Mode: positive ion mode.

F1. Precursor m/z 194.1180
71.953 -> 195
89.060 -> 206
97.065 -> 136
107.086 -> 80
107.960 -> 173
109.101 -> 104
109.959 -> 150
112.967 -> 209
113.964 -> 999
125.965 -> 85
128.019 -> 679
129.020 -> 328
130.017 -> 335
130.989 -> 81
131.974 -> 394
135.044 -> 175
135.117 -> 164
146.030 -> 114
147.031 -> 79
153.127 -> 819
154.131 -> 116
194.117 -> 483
Tentative composition C11H16NO2+. This spectrum alone may not be enough to confirm it. Much of the strong signal is not assigned to this ion. Observed at 17.3 min.

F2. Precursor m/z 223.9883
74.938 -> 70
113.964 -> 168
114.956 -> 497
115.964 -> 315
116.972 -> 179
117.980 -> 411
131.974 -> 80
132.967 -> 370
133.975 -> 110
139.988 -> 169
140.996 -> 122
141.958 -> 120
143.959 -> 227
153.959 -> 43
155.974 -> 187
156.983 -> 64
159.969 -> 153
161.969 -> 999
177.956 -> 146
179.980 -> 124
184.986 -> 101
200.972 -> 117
Reads as inorganic or metal-containing ion. Confidence 0.80. Observed at 17.3 min.

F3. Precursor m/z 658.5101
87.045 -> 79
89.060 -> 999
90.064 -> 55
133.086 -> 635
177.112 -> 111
C33H72NO11+; most likely C33H68O11 as [M+NH4]+. No structure assigned. Class: Organooxygen compounds. Confidence 0.77. Observed at 17.3 min.
Possible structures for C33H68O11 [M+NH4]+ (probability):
  C13-Alcohol-10-ethoxylate, CCCCCCCCCCCCCOCCOCCOCCOCCOCCOCCOCCOCCOCCOCCO: 0.23
  CCCCCCCCCCCC(C)OCCOCCOCCOCCOCCOCCOCCOCCOCCOCCO: 0.20
  CC(C)CCCCCCCCCCOCCOCCOCCOCCOCCOCCOCCOCCOCCOCCO: 0.05
  none of these: 0.52
Assigned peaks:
  87.045 C4H7O2+
  89.060 C4H9O2+
  133.086 C6H13O3+
  177.112 C8H17O4+

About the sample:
Organism: Streptomyces nojiriensis
MS platform: Q Exactive HF
Study design: Test upload of LC-MS data from Streptomyces nojiriensis, strain JCM3382, with three runs that appear to be replicates.
Strain: JCM3382
Study: Test upload 20210730 test Data set
Accession: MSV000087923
